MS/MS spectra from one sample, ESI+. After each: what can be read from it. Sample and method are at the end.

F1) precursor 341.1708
[341.171, 76] <C16H25N2O6+ precursor>
[282.097, 30] <C13H16NO6+ (C3H9N lost)>
[264.086, 6] <C13H14NO5+ (C3H11NO lost)>
[238.107, 16] <C12H16NO4+ (C4H9NO2 lost)>
[180.066, 29] <C9H10NO3+ (C7H15NO3 lost)>
[165.074, 11]
[164.071, 51] <C9H10NO2+ (C7H15NO4 lost)>
[162.055, 26] <C9H8NO2+ (C7H17NO4 lost)>
[144.102, 8] <C7H14NO2+ (C9H11NO4 lost)>
[136.076, 100] <C8H10NO+>
[85.028, 46] <C4H5O2+>
[60.081, 23] <C3H10N+>
What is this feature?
Best ion formula, uncertain: C16H25N2O6+. Confidence 0.66. Retention time: 140 s.

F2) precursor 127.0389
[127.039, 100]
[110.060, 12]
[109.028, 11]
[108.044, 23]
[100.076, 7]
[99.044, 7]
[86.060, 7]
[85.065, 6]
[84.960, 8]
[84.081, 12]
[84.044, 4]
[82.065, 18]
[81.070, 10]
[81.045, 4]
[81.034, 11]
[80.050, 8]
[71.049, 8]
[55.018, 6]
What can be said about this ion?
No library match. Formula: undetermined. Losses from the precursor: H2O to 109.028, CO to 99.044, CH2O2 to 81.034. Small ions: 109.028 C6H5O2+, 99.044 C5H7O2+, 81.045 C4H5N2+, 81.034 C5H5O+, 71.049 C4H7O+, 55.018 C3H3O+. Retention time: 142 s.

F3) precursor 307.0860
[307.085, 100] <C13H15N4O3S+ precursor>
[241.108, 14] <C13H13N4O+ (H2O2S lost)>
[204.044, 40] <C6H10N3O3S+ (C7H5N lost)>
[199.021, 15]
[184.006, 23] <C7H6NO3S+ (piece *S(=O)(=O)c1ccc(NC=O)cc1)>
[181.011, 5]
[148.051, 9] <C7H6N3O+ (C6H9NO2S lost)>
[138.055, 4] <C7H8NO2+ (C6H7N3OS lost)>
[136.039, 9] <C7H6NO2+ (C6H9N3OS lost)>
[124.087, 35] <C6H10N3+ (piece *Nc1nc(C)cc(C)n1)>
[123.079, 11] <C6H9N3+•>
[122.071, 4] <C6H8N3+ (piece *Nc1nc(C)cc(C)n1)>
[120.044, 8] <C7H6NO+ (piece *c1ccc(NC=O)cc1)>
[108.044, 3] <C6H6NO+ (C7H9N3O2S lost)>
[95.060, 2] <C5H7N2+>
[93.034, 6] <C6H5O+>
[85.028, 4] <C4H5O2+>
[65.039, 4] <C5H5+>
What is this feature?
Likely Cc1cc(C)nc(NS(=O)(=O)c2ccc(NC=O)cc2)n1 (C13H14N4O3S, [M+H]+). Likely class: Benzene and substituted derivatives. Confidence 0.72. Retention time: 142 s.
Chance of each structure for C13H14N4O3S [M+H]+: Cc1cc(C)nc(NS(=O)(=O)c2ccc(NC=O)cc2)n1 (72%); none of these (28%)

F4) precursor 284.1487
[284.149, 37] <C14H22NO5+ precursor>
[225.076, 26] <C11H13O5+ (C3H9N lost)>
[178.086, 6] <C10H12NO2+ (C4H10O3 lost)>
[141.055, 47] <C7H9O3+ (C7H13NO2 lost)>
[130.050, 5] <C5H8NO3+ (C9H14O2 lost)>
[124.112, 6] <C8H14N+ (C6H8O5 lost)>
[123.044, 11] <C7H7O2+ (C7H15NO3 lost)>
[122.060, 18] <C7H8NO+ (C7H14O4 lost)>
[85.028, 100] <C4H5O2+ (C10H17NO3 lost)>
[84.081, 7] <C5H10N+>
[61.040, 27]
[60.081, 4] <C3H10N+>
Annotation?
Best ion formula, uncertain: C14H22NO5+. This spectrum alone may not be enough to confirm it. Confidence 0.62. Retention time: 143 s.

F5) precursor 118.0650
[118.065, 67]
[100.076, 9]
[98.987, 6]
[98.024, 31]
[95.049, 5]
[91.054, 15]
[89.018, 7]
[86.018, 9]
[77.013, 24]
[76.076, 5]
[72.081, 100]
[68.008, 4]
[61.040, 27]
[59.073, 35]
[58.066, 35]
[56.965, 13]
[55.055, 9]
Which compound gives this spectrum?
Best ion formula, uncertain: C8H8N+. Retention time: 144 s.

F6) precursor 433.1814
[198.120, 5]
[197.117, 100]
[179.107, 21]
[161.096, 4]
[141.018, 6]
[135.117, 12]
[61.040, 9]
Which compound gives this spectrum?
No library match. Ranked ion formulas (unconfirmed): C18H29N2O10+ (95% of fragment height). Under C18H29N2O10+: main product ions: 197.117 C11H17O3+, 179.107 C11H15O2+, 161.096 C11H13O+, 141.018 C6H5O4+, 135.117 C10H15+. Retention time: 145 s.

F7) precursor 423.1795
[405.169, 33] <C17H29N2O7S+ (H2O lost)>
[294.119, 6]
[293.116, 100] <C11H21N2O5S+ (C6H10O3 lost)>
[257.095, 14] <C11H17N2O3S+ (C6H14O5 lost)>
[211.132, 6] <C12H19O3+>
[205.053, 24] <C8H13O4S+>
[198.076, 12] <C9H12NO4+>
[193.122, 8] <C12H17O2+>
[180.065, 9] <C9H10NO3+>
[175.112, 6] <C12H15O+>
[169.122, 12] <C10H17O2+>
[145.050, 42] <C6H9O4+>
[133.101, 7] <C10H13+>
[115.087, 28] <C5H11N2O+>
[98.060, 9] <C5H8NO+>
[86.060, 39] <C4H8NO+>
[85.029, 6] <C4H5O2+>
[61.040, 15]
Identity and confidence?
[M+H]+ of C17H30N2O8S; best candidate, uncertain: CC(C)(CO)C(O)C(=O)NCCC(=O)NCCSC(=O)CC(O)CCC(=O)O. Confidence 0.66. Retention time: 145 s.
Chance of each structure for C17H30N2O8S [M+H]+: CC(C)(CO)C(O)C(=O)NCCC(=O)NCCSC(=O)CC(O)CCC(=O)O (66%); none of these (34%)

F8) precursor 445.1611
[445.162, 100] <C17H30N2NaO8S+ precursor>
[315.098, 9] <C11H20N2NaO5S+ (C6H10O3 lost)>
[269.136, 3] <C12H22NaO5+ (C5H8N2O3S lost)>
[234.120, 2]
[233.118, 18] <C14H17O3+>
[233.008, 2]
[205.013, 4]
[191.143, 5] <C13H19O+>
[191.107, 2] <C12H15O2+>
[149.095, 2] <C10H13O+>
[141.018, 5] <C6H5O4+>
[137.060, 12] <C8H9O2+>
[129.102, 2] <C6H13N2O+>
[114.066, 8]
[107.085, 2] <C8H11+>
[103.039, 4] <C4H7O3+>
[85.028, 2] <C4H5O2+>
[61.040, 8]
Which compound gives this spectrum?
[M+Na]+ of C17H30N2O8S; best candidate, uncertain: CC(C)(CO)C(O)C(=O)NCCC(=O)NCCSC(=O)CC(O)CCC(=O)O. This ion alone may not settle the call. Confidence 0.60. Retention time: 146 s.

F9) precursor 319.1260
[319.126, 100] <C14H20N2NaO5+ precursor>
[302.119, 3]
[301.115, 41] <C14H18N2NaO4+ (H2O lost)>
[277.116, 2] <C12H18N2NaO4+ (C2H2O lost)>
[274.154, 2]
[257.126, 7] <C13H18N2NaO2+ (CH2O3 lost)>
[232.095, 8] <C11H15NNaO3+ (C3H5NO2 lost)>
[231.111, 11] <C11H16N2NaO2+ (C3H4O3 lost)>
[215.117, 3]
[213.099, 4] <C11H14N2NaO+ (C3H6O4 lost)>
[175.097, 4] <C8H15O4+ (C6H5N2NaO lost)>
[163.076, 3] <C10H11O2+ (C4H9N2NaO3 lost)>
[144.044, 5] <C9H6NO+ (C5H14NNaO4 lost)>
[135.080, 2] <C9H11O+ (C5H9N2NaO4 lost)>
[94.032, 10]
[93.070, 2] <C7H9+>
[85.028, 10] <C4H5O2+>
[77.006, 11]
Annotation?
Likely formula C14H20N2O5 ([M+Na]+, ion C14H20N2NaO5+). Confidence 0.86. Retention time: 146 s.
Chance of each structure for C14H20N2O5 [M+Na]+: CC(=O)NC(CCCCn1c(C=O)ccc1CO)C(=O)O (in silico) (13%); CC=CC1CC(C(=O)O)N2C(=O)CC(O)C(NC(C)=O)C12 (10%); none of these (77%)

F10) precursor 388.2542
[371.228, 19] <C16H35O9+ (NH3 lost)>
[195.065, 5] <C10H11O4+ (C6H27NO5 lost)>
[177.112, 17] <C8H17O4+ (piece *CCOCCOCCOCCO)>
[177.055, 5] <C10H9O3+>
[137.060, 9] <C8H9O2+>
[133.086, 62] <C6H13O3+ (piece *CCOCCOCCO)>
[89.060, 100] <C4H9O2+ (piece *CCOCCO)>
What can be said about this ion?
Likely Octaethylene glycol, OCCOCCOCCOCCOCCOCCOCCOCCO (C16H34O9, [M+NH4]+). Likely class: Organooxygen compounds. Confidence 0.89. Retention time: 147 s.
Chance of each structure for C16H34O9 [M+NH4]+: Octaethylene glycol, OCCOCCOCCOCCOCCOCCOCCOCCO (89%); none of these (11%)

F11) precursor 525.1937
[394.154, 6]
[393.152, 67] <C16H21N6O6+ (C5H8O4 lost)>
[375.142, 10] <C16H19N6O5+ (C5H10O5 lost)>
[361.125, 19]
[301.113, 8]
[300.109, 100]
[259.085, 6]
[246.098, 4] <C11H12N5O2+>
[240.088, 24] <C12H10N5O+>
[230.105, 7]
[217.090, 4]
[216.088, 96] <C10H10N5O+>
[204.088, 7] <C9H10N5O+>
[133.049, 5] <C5H9O4+>
[85.028, 5] <C4H5O2+>
[70.065, 5] <C4H8N+>
[57.034, 4] <C3H5O+>
Best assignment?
[M+H]+ of C21H28N6O10; best candidate, uncertain: COC(=O)NC(C(=O)OC)C(O)Cc1c(C)nc2n(C)c3c(ncn3C3OC(CO)C(O)C3O)c(=O)n12. Likely class: Purine nucleosides. Confidence 0.59. Retention time: 147 s.
Chance of each structure for C21H28N6O10 [M+H]+: COC(=O)NC(C(=O)OC)C(O)Cc1c(C)nc2n(C)c3c(ncn3C3OC(CO)C(O)C3O)c(=O)n12 (59%); none of these (41%)

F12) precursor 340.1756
[340.176, 53] <C17H26NO6+ precursor>
[179.070, 6] <C10H11O3+ (C7H15NO3 lost)>
[164.071, 16] <C9H10NO2+ (C8H16O4 lost)>
[161.060, 21] <C10H9O2+ (C7H17NO4 lost)>
[151.075, 8] <C9H11O2+ (C8H15NO4 lost)>
[144.102, 5] <C7H14NO2+ (C10H12O4 lost)>
[133.065, 29] <C9H9O+>
[119.049, 5] <C8H7O+>
[105.070, 14] <C8H9+>
[91.054, 6] <C7H7+>
[85.029, 100] <C4H5O2+>
[60.081, 8] <C3H10N+>
Annotation?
Tentatively the lipid CAR 10:4;O2 (C17H25NO6, [M+H]+). Confidence 0.54. Retention time: 148 s.

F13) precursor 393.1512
[393.152, 26] <C16H21N6O6+ precursor>
[300.109, 79] <C14H14N5O3+ (C2H7NO3 lost)>
[246.099, 7] <C11H12N5O2+ (C5H9NO4 lost)>
[240.088, 30] <C12H10N5O+ (C4H11NO5 lost)>
[230.103, 7]
[216.088, 100] <C10H10N5O+ (C6H11NO5 lost)>
[204.088, 9] <C9H10N5O+ (C7H11NO5 lost)>
[199.097, 20] <C10H15O4+ (C6H6N6O2 lost)>
[181.086, 14] <C10H13O3+>
[174.055, 12] <C10H8NO2+>
[153.091, 33] <C9H13O2+>
[150.027, 7]
[149.075, 11]
[149.023, 12] <C8H5O3+>
[146.060, 8] <C9H8NO+>
[135.080, 13] <C9H11O+>
[118.086, 10] <C5H12NO2+>
[107.086, 9] <C8H11+>
What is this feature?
[M+H]+ of C16H20N6O6; best candidate, uncertain: COC(=O)NC(C(=O)OC)C(O)Cc1c(C)nc2n(C)c3nc[nH]c3c(=O)n12. This scan alone may not settle the call. Confidence 0.60. Retention time: 148 s.
Chance of each structure for C16H20N6O6 [M+H]+: COC(=O)NC(C(=O)OC)C(O)Cc1c(C)nc2n(C)c3nc[nH]c3c(=O)n12 (60%); none of these (40%)

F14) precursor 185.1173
[167.107, 47] <C10H15O2+ (H2O lost)>
[149.096, 87] <C10H13O+ (2 H2O lost)>
[143.118, 11]
[139.112, 14] <C9H15O+ (CH2O2 lost)>
[131.086, 16] <C10H11+ (3 H2O lost)>
[126.091, 83]
[125.107, 19]
[121.101, 67] <C9H13+ (CH2O2 + H2O lost)>
[107.086, 100] <C8H11+ (C2H6O3 lost)>
[105.070, 26] <C8H9+ (C2H8O3 lost)>
[97.065, 34] <C6H9O+ (C4H8O2 lost)>
[95.049, 13] <C6H7O+ (C4H10O2 lost)>
[93.070, 47] <C7H9+ (C3H8O3 lost)>
[84.960, 15]
[81.070, 10] <C6H9+ (C4H8O3 lost)>
[79.054, 38] <C6H7+ (C4H10O3 lost)>
[71.049, 36] <C4H7O+ (C6H10O2 lost)>
[57.034, 66] <C3H5O+ (C7H12O2 lost)>
What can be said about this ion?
Likely formula C10H16O3 ([M+H]+, ion C10H17O3+). Confidence 0.78. Retention time: 148 s.

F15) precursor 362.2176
[362.218, 100] <C17H32NO7+ precursor>
[260.088, 8]
[259.085, 24]
[167.107, 11] <C10H15O2+ (C7H17NO5 lost)>
[165.091, 23] <C10H13O2+ (C7H19NO5 lost)>
[149.096, 7] <C10H13O+>
[147.080, 8] <C10H11O+>
[145.049, 9] <C6H9O4+>
[144.102, 7] <C7H14NO2+>
[137.096, 29] <C9H13O+>
[133.101, 8] <C10H13+>
[121.101, 7] <C9H13+>
[119.086, 25] <C9H11+>
[107.085, 7] <C8H11+>
[95.085, 11] <C7H11+>
[93.070, 10] <C7H9+>
[85.029, 96] <C4H5O2+>
[60.081, 21] <C3H10N+>
Best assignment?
Tentatively the lipid CAR 10:1;O3 (C17H31NO7, [M+H]+). Confidence 0.51. Retention time: 148 s.

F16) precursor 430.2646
[385.207, 19] <C16H33O10+ (C2H7N lost)>
[255.066, 29]
[254.174, 8]
[253.141, 9]
[219.138, 18] <C14H19O2+>
[177.113, 10] <C8H17O4+>
[177.055, 7] <C10H9O3+>
[147.065, 17] <C6H11O4+>
[133.086, 42] <C6H13O3+>
[131.070, 8] <C6H11O3+>
[123.081, 18] <C8H11O+>
[114.066, 9]
[103.039, 100] <C4H7O3+>
[95.085, 10] <C7H11+>
[89.060, 42] <C4H9O2+>
[87.044, 19] <C4H7O2+>
[85.029, 18] <C4H5O2+>
[61.040, 31]
Best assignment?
[M+NH4]+ of C18H36O10; best candidate, uncertain: CCOC(=O)COCCOCCOCCOCCOCCOCCOCCO. Likely class: Carboxylic acids and derivatives. This scan alone may not settle the call. Confidence 0.63. Retention time: 149 s.
Chance of each structure for C18H36O10 [M+NH4]+: CCOC(=O)COCCOCCOCCOCCOCCOCCOCCO (63%); COC(=O)CCOCCOCCOCCOCCOCCOCCOCCO (5%); none of these (32%)

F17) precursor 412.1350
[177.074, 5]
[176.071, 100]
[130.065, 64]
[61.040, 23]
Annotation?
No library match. Ranked ion formulas (unconfirmed): C17H22N3O9+ (100% of fragment height). The first would be C17H21N3O9 as [M+H]+. Under C17H22N3O9+: assigned ions: 176.071 C10H10NO2+, 130.065 C9H8N+. Retention time: 151 s.

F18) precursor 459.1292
[327.087, 58] <C11H15N6O4S+ (piece *n1cnc2c(NC(=O)NC(C(=O)O)C(C)O)nc(SC)nc21)>
[208.029, 100] <C7H6N5OS+>
[182.050, 63] <C6H8N5S+>
Which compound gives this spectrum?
Likely CSc1nc(NC(=O)NC(C(=O)O)C(C)O)c2ncn(C3OC(CO)C(O)C3O)c2n1 (C16H22N6O8S, [M+H]+). Likely class: Purine nucleosides. Confidence 0.74. Retention time: 151 s.
Chance of each structure for C16H22N6O8S [M+H]+: CSc1nc(NC(=O)NC(C(=O)O)C(C)O)c2ncn(C3OC(CO)C(O)C3O)c2n1 (74%); none of these (26%)

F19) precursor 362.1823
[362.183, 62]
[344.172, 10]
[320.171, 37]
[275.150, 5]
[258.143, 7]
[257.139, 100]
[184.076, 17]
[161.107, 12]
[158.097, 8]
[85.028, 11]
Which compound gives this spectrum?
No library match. Ranked ion formulas (unconfirmed): C17H24N5O4+ (89% of fragment height). The first would be C17H23N5O4 as [M+H]+. Under C17H24N5O4+: fragment formulas: 344.172 C17H22N5O3+, 320.171 C15H22N5O3+, 275.150 C14H19N4O2+, 257.139 C14H17N4O+, 184.076 C12H10NO+, 161.107 C10H13N2+, 158.097 C11H12N+, 85.028 C4H5O2+. Losses from the precursor: C2H2O to 320.171. Retention time: 152 s.

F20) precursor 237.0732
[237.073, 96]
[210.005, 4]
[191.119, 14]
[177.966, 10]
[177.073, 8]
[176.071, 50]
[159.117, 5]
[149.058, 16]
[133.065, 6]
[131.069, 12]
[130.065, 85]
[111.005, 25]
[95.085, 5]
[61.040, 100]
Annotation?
Best ion formula, uncertain: C10H14NaO5+. Much of the strong signal is not assigned to this ion. Retention time: 153 s.

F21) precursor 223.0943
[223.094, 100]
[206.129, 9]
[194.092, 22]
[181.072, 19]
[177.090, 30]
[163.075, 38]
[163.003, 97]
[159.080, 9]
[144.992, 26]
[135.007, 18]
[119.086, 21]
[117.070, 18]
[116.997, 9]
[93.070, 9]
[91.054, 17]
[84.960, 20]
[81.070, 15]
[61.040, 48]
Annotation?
Composition C10H16NaO4+; not identified further. This ion alone may not settle the call. Retention time: 153 s.

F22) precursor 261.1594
[243.123, 11]
[225.112, 26]
[207.102, 14]
[203.090, 7]
[202.086, 100] <C12H12NO2+ (piece *C(Cc1c[nH]c2ccccc12)C(=O)OC)>
[201.112, 6]
[189.091, 13] <C12H13O2+ (C3H8N2 lost)>
[183.102, 7]
[179.107, 8] <C11H15O2+ (C4H6N2 lost)>
[165.091, 10] <C10H13O2+ (C5H8N2 lost)>
[161.096, 17] <C11H13O+ (C4H8N2O lost)>
[160.076, 72] <C10H10NO+ (C5H11NO lost)>
[143.070, 11]
[125.060, 20] <C7H9O2+ (C8H12N2 lost)>
[119.085, 10] <C9H11+ (C6H10N2O2 lost)>
[85.028, 36] <C4H5O2+ (C11H16N2 lost)>
[69.070, 7] <C5H9+ (C10H12N2O2 lost)>
[60.081, 37] <C3H10N+ protonated trimethylamine>
What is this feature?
Likely COC(=O)C(Cc1c[nH]c2ccccc12)[N+](C)(C)C (C15H21N2O2, [M]+). Confidence 0.72. Retention time: 153 s.
Chance of each structure for C15H21N2O2 [M]+: COC(=O)C(Cc1c[nH]c2ccccc12)[N+](C)(C)C (72%); none of these (28%)

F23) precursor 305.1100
[305.110, 100] <C13H18N2NaO5+ precursor>
[289.088, 1]
[288.084, 22] <C13H15NNaO5+ (NH3 lost)>
[260.090, 6] <C12H15NNaO4+ (CH3NO lost)>
[259.107, 2]
[251.128, 2]
[233.117, 1]
[191.107, 1] <C12H15O2+ (CH3N2NaO3 lost)>
[177.052, 4] <C8H10NaO3+ (C5H8N2O2 lost)>
[169.058, 4] <C5H10N2NaO3+ (C8H8O2 lost)>
[152.032, 5] <C5H7NNaO3+ (C8H11NO2 lost)>
[151.048, 4] <C5H8N2NaO2+ (C8H10O3 lost)>
[130.050, 1] <C5H8NO3+ (C8H10NNaO2 lost)>
[123.081, 1] <C8H11O+ (C5H7N2NaO4 lost)>
[123.053, 25] <C4H8N2NaO+ (C9H10O4 lost)>
[85.028, 7] <C4H5O2+>
[74.060, 3] <C3H8NO+>
[60.081, 1] <C3H10N+>
What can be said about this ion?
Likely formula C13H18N2O5 ([M+Na]+, ion C13H18N2NaO5+). Confidence 0.73. Retention time: 154 s.

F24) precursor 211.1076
[211.108, 100] <C10H15N2O3+ precursor>
[193.122, 2]
[168.946, 2]
[166.122, 2]
[164.082, 2]
[147.117, 2]
[133.101, 3]
[124.076, 2] <C7H10NO+ (C3H5NO2 lost)>
[114.055, 7] <C5H8NO2+ (C5H7NO lost)>
[109.101, 1] <C8H13+ (C2H2N2O3 lost)>
[109.065, 4] <C7H9O+ (C3H6N2O2 lost)>
[105.070, 2] <C8H9+ (C2H6N2O3 lost)>
[98.060, 5] <C5H8NO+ (C5H7NO2 lost)>
[95.049, 2] <C6H7O+ (C4H8N2O2 lost)>
[86.060, 13] <C4H8NO+ (C6H7NO2 lost)>
[70.065, 26] <C4H8N+ (C6H7NO3 lost)>
[69.070, 1] <C5H9+ (C5H6N2O3 lost)>
[61.040, 3]
Best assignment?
[M+H]+ of C10H14N2O3; a weak lead is Cyclic-Pro-hyp, O=C1C2CC(O)CN2C(=O)C2CCCN12 or something close to it. Likely class: Carboxylic acids and derivatives. Confidence 0.50. Retention time: 154 s.
Chance of each structure for C10H14N2O3 [M+H]+: Cyclic-Pro-hyp, O=C1C2CC(O)CN2C(=O)C2CCCN12 (37%); none of these (63%)

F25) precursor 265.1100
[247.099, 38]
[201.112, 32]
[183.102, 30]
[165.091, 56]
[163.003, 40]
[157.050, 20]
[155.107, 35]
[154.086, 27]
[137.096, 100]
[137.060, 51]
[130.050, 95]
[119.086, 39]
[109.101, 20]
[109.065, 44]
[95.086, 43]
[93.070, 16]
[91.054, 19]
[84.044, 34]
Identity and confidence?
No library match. Formula: undetermined. Losses from the precursor: H2O to 247.099. Small ions: 155.107 C9H15O2+, 137.096 C9H13O+, 119.086 C9H11+, 109.101 C8H13+, 109.065 C7H9O+, 95.086 C7H11+, 93.070 C7H9+, 91.054 C7H7+, 84.044 C4H6NO+. Retention time: 155 s.

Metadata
Source: Homo sapiens
Instrument: Q Exactive
Preparation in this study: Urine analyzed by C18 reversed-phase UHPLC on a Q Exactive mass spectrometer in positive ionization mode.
Method: C18 RP-UHPLC positive mode, Q Exactive
Material: urine
Clinical group: type 1 diabetes
Title: SEED Grants - - Urine
MassIVE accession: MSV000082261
